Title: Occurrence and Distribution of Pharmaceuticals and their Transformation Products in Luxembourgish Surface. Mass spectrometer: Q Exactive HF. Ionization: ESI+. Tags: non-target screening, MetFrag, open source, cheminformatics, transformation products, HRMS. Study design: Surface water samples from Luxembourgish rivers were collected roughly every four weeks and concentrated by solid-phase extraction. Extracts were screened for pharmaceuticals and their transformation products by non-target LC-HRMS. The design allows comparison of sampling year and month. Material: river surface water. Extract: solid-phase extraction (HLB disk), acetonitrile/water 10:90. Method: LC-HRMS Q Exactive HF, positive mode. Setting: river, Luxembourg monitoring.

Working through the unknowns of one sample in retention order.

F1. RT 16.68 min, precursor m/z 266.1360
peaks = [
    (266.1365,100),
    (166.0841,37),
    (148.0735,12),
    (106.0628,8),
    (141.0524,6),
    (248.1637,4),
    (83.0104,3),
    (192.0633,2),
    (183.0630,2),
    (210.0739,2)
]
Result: [M+Na]+ of C12H21NO4; a weak lead is Icaridin acid, CCC(C)OC(=O)N1CCCCC1CC(=O)O or something close to it.
Annotated peaks: 83.0104 C2H4NaO2+; 106.0628 C5H9NNa+; 141.0524 C5H10NaO3+; 148.0735 C7H11NNaO+; 166.0841 C7H13NNaO2+; 183.0630 C7H12NaO4+ loss of C5H9N; 192.0633 C8H11NNaO3+ loss of C4H10O; 210.0739 C8H13NNaO4+ loss of C4H8; 266.1365 precursor

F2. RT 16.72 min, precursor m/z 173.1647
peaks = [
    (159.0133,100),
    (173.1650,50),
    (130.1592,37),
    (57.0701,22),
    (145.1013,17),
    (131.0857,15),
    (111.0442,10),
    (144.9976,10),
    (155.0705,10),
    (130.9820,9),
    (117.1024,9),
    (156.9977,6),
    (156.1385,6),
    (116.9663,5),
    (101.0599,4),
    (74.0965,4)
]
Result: Ion C9H21N2O+, likely [M+H]+ of C9H20N2O; structure open.

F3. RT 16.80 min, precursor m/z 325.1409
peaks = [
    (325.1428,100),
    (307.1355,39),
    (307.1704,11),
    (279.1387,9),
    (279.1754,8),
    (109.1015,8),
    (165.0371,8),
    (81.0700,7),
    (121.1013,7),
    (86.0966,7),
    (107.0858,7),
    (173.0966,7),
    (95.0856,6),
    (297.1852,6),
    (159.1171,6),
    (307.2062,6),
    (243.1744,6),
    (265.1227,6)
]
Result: Fragments with one fitting formula: 159.1171 C12H15+, 121.1013 C9H13+, 109.1015 C8H13+, 107.0858 C8H11+, 95.0856 C7H11+, 86.0966 C5H12N+, 81.0700 C6H9+. Commonly read as 86.0966 (leucine or isoleucine immonium), though other structures fit.

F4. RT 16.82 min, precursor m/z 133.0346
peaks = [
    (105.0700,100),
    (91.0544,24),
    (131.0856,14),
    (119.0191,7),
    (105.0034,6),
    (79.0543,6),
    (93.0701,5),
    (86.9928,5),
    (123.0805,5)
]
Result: Reads as magnesium adduct ion (MgC3H9O4+). A better scan would help confirm this.

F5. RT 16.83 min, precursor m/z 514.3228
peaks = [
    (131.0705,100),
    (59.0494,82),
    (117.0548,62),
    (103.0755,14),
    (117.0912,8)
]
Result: Ion C23H48NO11+, likely [M+NH4]+ of C23H44O11; structure open.
Annotated peaks: 59.0494 C3H7O+; 103.0755 C5H11O2+; 117.0548 C5H9O3+; 117.0912 C6H13O2+; 131.0705 C6H11O3+

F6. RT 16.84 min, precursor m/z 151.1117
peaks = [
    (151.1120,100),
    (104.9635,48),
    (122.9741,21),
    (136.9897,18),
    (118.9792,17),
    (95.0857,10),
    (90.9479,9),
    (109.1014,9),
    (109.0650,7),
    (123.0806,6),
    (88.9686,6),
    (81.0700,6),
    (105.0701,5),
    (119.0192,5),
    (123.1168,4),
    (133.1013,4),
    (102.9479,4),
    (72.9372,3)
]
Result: Tentative composition C10H15O+.

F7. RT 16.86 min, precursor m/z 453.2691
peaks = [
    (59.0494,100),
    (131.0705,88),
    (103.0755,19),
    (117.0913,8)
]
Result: Tentative composition C21H41O10+.
Annotated peaks: 59.0494 C3H7O+; 103.0755 C5H11O2+; 117.0913 C6H13O2+; 131.0705 C6H11O3+

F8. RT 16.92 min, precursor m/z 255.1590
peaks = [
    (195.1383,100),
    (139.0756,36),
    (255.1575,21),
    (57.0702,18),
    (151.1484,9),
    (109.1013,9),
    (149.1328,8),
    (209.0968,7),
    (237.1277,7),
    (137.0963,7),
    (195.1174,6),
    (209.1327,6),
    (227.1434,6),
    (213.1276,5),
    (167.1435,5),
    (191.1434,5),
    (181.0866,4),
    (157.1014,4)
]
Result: Ion C14H23O4+, likely [M+H]+ of C14H22O4; structure open.
Annotated peaks: 57.0702 C4H9+; 109.1013 C8H13+; 137.0963 C9H13O+; 139.0756 C8H11O2+; 149.1328 C11H17+; 151.1484 C11H19+; 157.1014 C12H13+ loss of C2H10O4; 167.1435 C11H19O+ loss of C3H4O3; 181.0866 C10H13O3+ loss of C4H10O; 191.1434 C13H19O+ loss of CH2O2 + H2O; 195.1383 C12H19O2+ loss of C2H4O2; 255.1575 precursor

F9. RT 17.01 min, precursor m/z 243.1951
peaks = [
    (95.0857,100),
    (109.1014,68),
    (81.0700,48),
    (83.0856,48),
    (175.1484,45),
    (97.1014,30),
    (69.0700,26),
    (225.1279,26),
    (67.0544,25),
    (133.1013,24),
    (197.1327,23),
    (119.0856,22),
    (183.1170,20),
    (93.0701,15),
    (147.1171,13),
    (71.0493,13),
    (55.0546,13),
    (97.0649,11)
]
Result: Tentative composition C14H27O3+.
Annotated peaks: 55.0546 C4H7+; 67.0544 C5H7+; 69.0700 C5H9+; 71.0493 C4H7O+; 81.0700 C6H9+; 83.0856 C6H11+; 93.0701 C7H9+; 95.0857 C7H11+; 97.0649 C6H9O+; 97.1014 C7H13+; 109.1014 C8H13+; 119.0856 C9H11+; 133.1013 C10H13+; 147.1171 C11H15+ loss of C3H12O3; 175.1484 C13H19+ loss of CH8O3

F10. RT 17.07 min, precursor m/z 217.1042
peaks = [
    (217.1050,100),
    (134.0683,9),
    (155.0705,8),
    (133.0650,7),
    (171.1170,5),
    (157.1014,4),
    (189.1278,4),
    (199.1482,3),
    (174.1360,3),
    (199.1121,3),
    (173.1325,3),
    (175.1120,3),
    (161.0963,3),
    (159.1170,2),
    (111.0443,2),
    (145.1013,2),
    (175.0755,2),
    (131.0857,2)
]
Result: Fragments with one fitting formula: 171.1170 C13H15+, 159.1170 C12H15+, 157.1014 C12H13+, 145.1013 C11H13+, 131.0857 C10H11+.

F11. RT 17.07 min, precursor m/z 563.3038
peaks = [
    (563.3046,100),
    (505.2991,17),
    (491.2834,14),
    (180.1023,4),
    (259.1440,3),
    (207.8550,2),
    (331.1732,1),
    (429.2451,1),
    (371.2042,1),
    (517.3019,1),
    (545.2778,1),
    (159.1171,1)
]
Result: Ion C25H48NaO12+, likely [M+Na]+ of C25H48O12; structure open. A better scan would help confirm this.
Annotated peaks: 159.1171 C12H15+; 331.1732 C14H28NaO7+; 371.2042 C17H32NaO7+; 429.2451 C20H38NaO8+; 491.2834 C22H44NaO10+ loss of C3H4O2; 505.2991 C23H46NaO10+ loss of C2H2O2; 563.3046 precursor
Candidates for C25H48O12 [M+Na]+, with the chance of each: 17% CCCCCC(=O)OCCOCCOCCOCCOCCOCCOCCOCCOCCC(=O)O; 83% none of these

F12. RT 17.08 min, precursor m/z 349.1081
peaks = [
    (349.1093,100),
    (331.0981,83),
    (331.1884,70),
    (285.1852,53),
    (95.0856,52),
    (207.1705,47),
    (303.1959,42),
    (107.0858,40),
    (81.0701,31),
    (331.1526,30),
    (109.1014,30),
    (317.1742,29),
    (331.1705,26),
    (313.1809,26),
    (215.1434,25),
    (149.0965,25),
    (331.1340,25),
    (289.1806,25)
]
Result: Losses from the precursor: H2O to 331.0981. Fragments with one fitting formula: 149.0965 C10H13O+, 109.1014 C8H13+, 107.0858 C8H11+, 95.0856 C7H11+, 81.0701 C6H9+.

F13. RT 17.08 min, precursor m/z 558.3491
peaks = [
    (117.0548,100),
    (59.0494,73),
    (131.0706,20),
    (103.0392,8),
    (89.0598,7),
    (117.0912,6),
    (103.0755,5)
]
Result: Ion C25H52NO12+, likely [M+NH4]+ of C25H48O12; structure open.
Annotated peaks: 59.0494 C3H7O+; 89.0598 C4H9O2+; 103.0392 C4H7O3+; 103.0755 C5H11O2+; 117.0548 C5H9O3+; 117.0912 C6H13O2+; 131.0706 C6H11O3+

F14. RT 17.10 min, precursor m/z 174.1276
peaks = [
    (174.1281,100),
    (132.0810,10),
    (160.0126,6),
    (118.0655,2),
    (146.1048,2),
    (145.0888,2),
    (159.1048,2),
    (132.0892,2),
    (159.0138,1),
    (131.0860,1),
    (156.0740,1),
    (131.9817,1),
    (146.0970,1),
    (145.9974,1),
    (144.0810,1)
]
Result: Ion C12H16N+, likely [M+H]+ of C12H15N; structure open.
Annotated peaks: 118.0655 C8H8N+ loss of C4H8; 131.0860 C10H11+ loss of C2H5N; 132.0810 C9H10N+ loss of C3H6; 144.0810 C10H10N+ loss of C2H6; 145.0888 C10H11N+•; 146.0970 C10H12N+ loss of C2H4; 159.1048 C11H13N+•; 174.1281 precursor
Candidates for C12H15N [M+H]+, with the chance of each: 25% 2,2,4-Trimethyl-1,2-dihydroquinoline, CC1=CC(C)(C)Nc2ccccc21; 75% none of these

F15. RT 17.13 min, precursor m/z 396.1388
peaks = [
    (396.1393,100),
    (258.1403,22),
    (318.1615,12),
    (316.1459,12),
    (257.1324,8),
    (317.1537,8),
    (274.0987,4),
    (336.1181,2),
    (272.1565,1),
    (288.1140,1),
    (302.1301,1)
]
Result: [M+H]+ of C18H22FN3O4S; a weak lead is CC(C)c1nc(N(C)S(C)(=O)=O)nc(-c2ccc(F)cc2)c1CCC(=O)O or something close to it.
Annotated peaks: 257.1324 C12H21N2O2S+; 258.1403 C15H17FN3+; 272.1565 C16H19FN3+; 302.1301 C16H17FN3O2+ loss of C2H6O2S; 316.1459 C17H19FN3O2+ loss of CH4O2S; 317.1537 C17H20FN3O2+•; 318.1615 C17H21FN3O2+ loss of CH2O2S; 336.1181 C16H19FN3O2S+ loss of C2H4O2; 396.1393 precursor
Candidates for C18H22FN3O4S [M+H]+, with the chance of each: 41% CC(C)c1nc(N(C)S(C)(=O)=O)nc(-c2ccc(F)cc2)c1CCC(=O)O; 6% CC(=O)OCc1c(-c2ccc(F)cc2)nc(N(C)S(C)(=O)=O)nc1C(C)C (in silico); 53% none of these

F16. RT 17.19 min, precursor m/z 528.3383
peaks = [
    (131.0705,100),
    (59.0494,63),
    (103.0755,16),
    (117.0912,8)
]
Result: Ion C24H50NO11+, likely [M+NH4]+ of C24H46O11; structure open.
Annotated peaks: 59.0494 C3H7O+; 103.0755 C5H11O2+; 117.0912 C6H13O2+; 131.0705 C6H11O3+

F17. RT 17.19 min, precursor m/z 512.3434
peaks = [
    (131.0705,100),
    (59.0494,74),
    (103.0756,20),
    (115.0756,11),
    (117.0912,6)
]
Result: Tentative composition C24H50NO10+.
Annotated peaks: 59.0494 C3H7O+; 103.0756 C5H11O2+; 115.0756 C6H11O2+; 117.0912 C6H13O2+; 131.0705 C6H11O3+

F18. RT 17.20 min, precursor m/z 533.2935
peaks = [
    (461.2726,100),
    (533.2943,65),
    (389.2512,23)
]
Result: Ion C24H46NaO11+, likely [M+Na]+ of C24H46O11; structure open.
Annotated peaks: 389.2512 C18H38NaO7+; 461.2726 C21H42NaO9+ loss of C3H4O2; 533.2943 precursor

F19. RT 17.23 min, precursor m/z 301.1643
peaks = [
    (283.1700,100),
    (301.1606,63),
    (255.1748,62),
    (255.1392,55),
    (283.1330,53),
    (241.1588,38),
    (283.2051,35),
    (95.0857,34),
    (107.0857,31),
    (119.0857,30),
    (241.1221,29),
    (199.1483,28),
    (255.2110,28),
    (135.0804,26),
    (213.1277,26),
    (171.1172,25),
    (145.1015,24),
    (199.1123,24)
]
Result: Tentative composition C15H25O6+. This spectrum alone may not be enough to confirm it.

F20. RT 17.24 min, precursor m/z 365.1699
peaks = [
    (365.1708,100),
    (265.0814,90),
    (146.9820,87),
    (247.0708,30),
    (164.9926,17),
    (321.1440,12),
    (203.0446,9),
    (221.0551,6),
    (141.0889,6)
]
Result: [M+Na]+ of C14H31O7P, probably bis(2-butoxyethyl) 2-hydroxyethyl phosphate, CCCCOCCOP(=O)(OCCO)OCCOCCCC.
Annotated peaks: 141.0889 C6H14NaO2+; 146.9820 C2H5NaO4P+; 164.9926 C2H7NaO5P+; 203.0446 C6H13NaO4P+; 221.0551 C6H15NaO5P+; 247.0708 C8H17NaO5P+; 265.0814 C8H19NaO6P+; 321.1440 C12H27NaO6P+ loss of C2H4O; 365.1708 precursor
Candidates for C14H31O7P [M+Na]+, with the chance of each: 74% bis(2-butoxyethyl) 2-hydroxyethyl phosphate, CCCCOCCOP(=O)(OCCO)OCCOCCCC; 26% none of these

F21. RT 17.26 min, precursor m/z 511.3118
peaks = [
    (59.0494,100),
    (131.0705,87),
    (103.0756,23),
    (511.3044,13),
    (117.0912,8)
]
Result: Ion C24H47O11+, likely [M+H]+ of C24H46O11; structure open.
Annotated peaks: 59.0494 C3H7O+; 103.0756 C5H11O2+; 117.0912 C6H13O2+; 131.0705 C6H11O3+

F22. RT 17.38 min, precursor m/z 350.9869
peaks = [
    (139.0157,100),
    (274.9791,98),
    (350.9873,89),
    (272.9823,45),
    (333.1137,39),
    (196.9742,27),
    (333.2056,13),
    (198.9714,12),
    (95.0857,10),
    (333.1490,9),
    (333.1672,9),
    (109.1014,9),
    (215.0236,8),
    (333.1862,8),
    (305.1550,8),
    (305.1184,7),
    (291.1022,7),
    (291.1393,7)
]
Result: Fragments with one fitting formula: 109.1014 C8H13+, 95.0857 C7H11+.

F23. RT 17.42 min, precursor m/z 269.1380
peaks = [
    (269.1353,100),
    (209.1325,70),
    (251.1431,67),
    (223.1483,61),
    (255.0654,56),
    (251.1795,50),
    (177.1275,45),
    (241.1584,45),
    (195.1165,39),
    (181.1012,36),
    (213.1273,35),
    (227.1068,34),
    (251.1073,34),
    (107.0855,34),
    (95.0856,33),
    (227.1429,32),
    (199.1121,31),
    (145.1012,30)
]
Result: Tentative composition C14H21O5+. A better scan would help confirm this.

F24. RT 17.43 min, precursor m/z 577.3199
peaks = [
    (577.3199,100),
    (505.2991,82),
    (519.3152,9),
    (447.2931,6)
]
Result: Ion C26H50NaO12+, likely [M+Na]+ of C26H50O12; structure open.
Annotated peaks: 447.2931 C21H44NaO8+; 505.2991 C23H46NaO10+ loss of C3H4O2; 577.3199 precursor
Candidates for C26H50O12 [M+Na]+, with the chance of each: 10% CCCCCCC(=O)OCCOCCOCCOCCOCCOCCOCCOCCOCCC(=O)O; 3% CCCCCCCC(=O)OCCOCCOCCOCCOCCOCCOCCOCCOCC(=O)O; 87% none of these

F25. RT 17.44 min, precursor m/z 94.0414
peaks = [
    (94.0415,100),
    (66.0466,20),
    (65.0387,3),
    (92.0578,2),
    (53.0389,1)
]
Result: Losses from the precursor: CO to 66.0466. Fragments with one fitting formula: 65.0387 C5H5+, 53.0389 C4H5+.
